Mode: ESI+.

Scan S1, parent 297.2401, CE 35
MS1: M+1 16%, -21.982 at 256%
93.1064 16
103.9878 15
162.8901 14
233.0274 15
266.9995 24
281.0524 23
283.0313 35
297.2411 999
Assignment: Likely siloxane background ion. This scan alone may not settle the call. RT 7.6 min.

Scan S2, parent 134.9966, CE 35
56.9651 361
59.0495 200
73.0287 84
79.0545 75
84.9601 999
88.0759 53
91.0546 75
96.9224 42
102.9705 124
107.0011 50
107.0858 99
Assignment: Likely calcium adduct ion: CaC2H7O4+. The spectrum may be mixed. RT 7.6 min.

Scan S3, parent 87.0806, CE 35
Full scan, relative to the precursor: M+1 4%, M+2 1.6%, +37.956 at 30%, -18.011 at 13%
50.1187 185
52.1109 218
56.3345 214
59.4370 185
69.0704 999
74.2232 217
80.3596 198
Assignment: Composition C5H11O+; not identified further. This scan alone may not settle the call. Much of the strong signal is not assigned to this ion. RT 7.6 min.

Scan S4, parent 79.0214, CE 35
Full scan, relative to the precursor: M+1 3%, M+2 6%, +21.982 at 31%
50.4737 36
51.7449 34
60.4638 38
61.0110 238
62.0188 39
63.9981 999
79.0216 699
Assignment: [M+H]+ of C2H6OS: Dimethyl sulfoxide, C[S+](C)[O-]. RT 7.6 min.
Peak assignments: m/z 79.0216 precursor; m/z 61.0110 C2H5S+
Possible structures for C2H6OS [M+H]+ (probability): Dimethyl sulfoxide, C[S+](C)[O-], p=90%; not listed, p=10%

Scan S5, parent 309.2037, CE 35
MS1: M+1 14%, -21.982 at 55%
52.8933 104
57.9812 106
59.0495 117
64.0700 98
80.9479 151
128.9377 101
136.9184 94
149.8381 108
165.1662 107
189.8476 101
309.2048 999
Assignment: Composition C16H30NaO4+; not identified further. Another ion of the same compound would help confirm this. RT 7.7 min.

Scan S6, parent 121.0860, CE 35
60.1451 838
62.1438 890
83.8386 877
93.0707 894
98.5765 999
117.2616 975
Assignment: Best ion formula, uncertain: C5H13O3+. This scan alone may not settle the call. Much of the strong signal is not assigned to this ion. The spectrum may be mixed. RT 7.7 min.

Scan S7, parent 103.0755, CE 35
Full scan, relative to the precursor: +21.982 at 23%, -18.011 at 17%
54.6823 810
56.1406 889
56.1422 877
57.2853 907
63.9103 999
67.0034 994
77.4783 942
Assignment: Composition C5H11O2+; not identified further. This scan alone may not settle the call. Much of the strong signal is not assigned to this ion. RT 7.7 min.

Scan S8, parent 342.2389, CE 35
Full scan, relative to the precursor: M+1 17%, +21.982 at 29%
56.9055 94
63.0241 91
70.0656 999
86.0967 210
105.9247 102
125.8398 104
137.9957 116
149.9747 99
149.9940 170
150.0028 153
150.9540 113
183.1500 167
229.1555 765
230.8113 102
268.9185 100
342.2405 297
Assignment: [M+H]+ of C17H31N3O4; a weak lead is diprotin A, CCC(C)C(N)C(=O)N1CCCC1C(=O)NC(C(=O)O)C(C)CC or something close to it. Class: Carboxylic acids and derivatives. RT 7.7 min.
Peak assignments: m/z 342.2405 precursor; m/z 229.1555 C11H21N2O3+; m/z 183.1500 C10H19N2O+; m/z 86.0967 C5H12N+; m/z 70.0656 C4H8N+; m/z 63.0241 C5H3+
Possible structures for C17H31N3O4 [M+H]+ (probability): diprotin A, CCC(C)C(N)C(=O)N1CCCC1C(=O)NC(C(=O)O)C(C)CC, p=57%; Ile-Pro-Leu, CCC(C)C(N)C(=O)N1CCCC1C(=O)NC(CC(C)C)C(=O)O, p=4%; Leu-Pro-Ile, CCC(C)C(NC(=O)C1CCCN1C(=O)C(N)CC(C)C)C(=O)O, p=3%; not listed, p=36%

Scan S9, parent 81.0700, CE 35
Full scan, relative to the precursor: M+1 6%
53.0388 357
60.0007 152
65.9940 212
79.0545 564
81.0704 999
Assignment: Composition C6H9+; not identified further. This scan alone may not settle the call. RT 7.7 min.

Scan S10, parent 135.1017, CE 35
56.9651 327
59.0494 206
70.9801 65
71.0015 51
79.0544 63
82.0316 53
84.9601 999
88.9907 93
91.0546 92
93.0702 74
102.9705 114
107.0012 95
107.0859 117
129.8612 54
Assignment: Best ion formula, uncertain: C6H15O3+. Much of the strong signal is not assigned to this ion. The spectrum may be mixed. RT 7.7 min.

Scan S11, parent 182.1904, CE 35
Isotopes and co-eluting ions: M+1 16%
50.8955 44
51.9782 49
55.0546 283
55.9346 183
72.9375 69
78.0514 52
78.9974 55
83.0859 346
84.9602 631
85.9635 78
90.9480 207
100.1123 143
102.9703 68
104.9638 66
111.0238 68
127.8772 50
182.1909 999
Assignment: Composition C12H24N+; not identified further. RT 7.7 min.

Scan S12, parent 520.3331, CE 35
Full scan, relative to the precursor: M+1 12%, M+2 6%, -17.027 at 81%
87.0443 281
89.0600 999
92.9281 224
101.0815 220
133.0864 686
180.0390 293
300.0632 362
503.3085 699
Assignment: [M+NH4]+ of C22H46O12; best candidate, uncertain: undecaethylene glycol, OCCOCCOCCOCCOCCOCCOCCOCCOCCOCCOCCO. Class: Organooxygen compounds. RT 7.7 min.
Peak assignments: m/z 503.3085 C22H47O12+; m/z 133.0864 C6H13O3+; m/z 89.0600 C4H9O2+; m/z 87.0443 C4H7O2+
Possible structures for C22H46O12 [M+NH4]+ (probability): undecaethylene glycol, OCCOCCOCCOCCOCCOCCOCCOCCOCCOCCOCCO, p=55%; not listed, p=45%

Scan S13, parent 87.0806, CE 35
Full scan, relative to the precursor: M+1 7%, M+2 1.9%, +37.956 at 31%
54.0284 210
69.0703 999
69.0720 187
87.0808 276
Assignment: C5H11O+; most likely C5H10O as [M+H]+. No structure assigned. RT 7.7 min.
Peak assignments: m/z 87.0808 precursor; m/z 69.0703 C5H9+
Possible structures for C5H10O [M+H]+ (probability): Cyclopentanol, OC1CCCC1, p=33%; 2-methyl-3-buten-2-ol, C=CC(C)(C)O, p=5%; 2-Methyltetrahydrofuran, CC1CCCO1, p=3%; not listed, p=59%

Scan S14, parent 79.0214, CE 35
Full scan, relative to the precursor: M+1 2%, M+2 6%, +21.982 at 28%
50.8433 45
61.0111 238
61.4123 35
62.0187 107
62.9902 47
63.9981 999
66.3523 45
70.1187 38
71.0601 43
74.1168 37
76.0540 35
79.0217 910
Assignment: [M+H]+ of C2H6OS: Dimethyl sulfoxide, C[S+](C)[O-]. RT 7.7 min.
Peak assignments: m/z 79.0217 precursor; m/z 62.9902 CH3OS+; m/z 61.0111 C2H5S+
Possible structures for C2H6OS [M+H]+ (probability): Dimethyl sulfoxide, C[S+](C)[O-], p=90%; not listed, p=10%

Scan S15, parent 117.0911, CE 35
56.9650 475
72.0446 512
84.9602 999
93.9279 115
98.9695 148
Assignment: C6H13O2+; most likely C6H12O2 as [M+H]+. No structure assigned. Much of the strong signal is not assigned to this ion. The spectrum may be mixed. RT 7.7 min.

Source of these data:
Organism or sample type: Vibrio cholerae
MS platform: Thermo Fusion Orbitrap
Run details: material: bacterial cells; strain: N16961 background; method: rp pos; factor: mutanat; sample source: Bacterial origin
Dataset: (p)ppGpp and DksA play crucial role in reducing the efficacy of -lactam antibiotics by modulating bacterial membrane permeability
